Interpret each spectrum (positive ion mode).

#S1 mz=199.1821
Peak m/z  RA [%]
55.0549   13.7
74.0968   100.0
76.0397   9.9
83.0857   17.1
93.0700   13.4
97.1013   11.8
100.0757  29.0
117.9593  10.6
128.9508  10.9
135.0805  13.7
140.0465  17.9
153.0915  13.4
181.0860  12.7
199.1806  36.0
Low-mass fragments fit 97.1013 C7H13+, 83.0857 C6H11+, 74.0968 C4H12N+, 55.0549 C4H7+. Retention 316 s.

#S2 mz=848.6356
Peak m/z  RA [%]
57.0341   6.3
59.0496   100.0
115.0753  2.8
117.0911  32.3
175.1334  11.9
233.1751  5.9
Likely CC(O)COC(C)COC(C)COC(C)COC(C)COC(C)COC(C)COC(C)COC(C)COC(C)COC(C)COC(C)COC(C)COC(C)CO (C42H86O15, [M+NH4]+). Likely class: Organooxygen compounds. Confidence 0.80. Retention 311 s.
Candidates for C42H86O15 [M+NH4]+, with the chance of each: CC(O)COC(C)COC(C)COC(C)COC(C)COC(C)COC(C)COC(C)COC(C)COC(C)COC(C)COC(C)COC(C)COC(C)CO 80% | not listed 20%
Peaks: 57.0341: C3H5O+ | 59.0496: C3H7O+ | 117.0911: C6H13O2+ | 175.1334: C9H19O3+ | 233.1751: C12H25O4+

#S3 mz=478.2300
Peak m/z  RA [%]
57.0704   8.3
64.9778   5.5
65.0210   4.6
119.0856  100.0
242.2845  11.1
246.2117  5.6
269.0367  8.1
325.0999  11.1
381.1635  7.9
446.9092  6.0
Low-mass fragments fit 119.0856 C9H11+, 57.0704 C4H9+. Formula candidates: C21H36NO11+ (score 0.18, explains 73%). Retention 318 s.

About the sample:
Organism or sample type: Homo sapiens
Instrument: Q Exactive
Run details: extract: methanol; method: C18 positive ESI, Q Exactive; material: urine; clinical group: healthy
Study: Amerindians UrbanizationGradient
Accession: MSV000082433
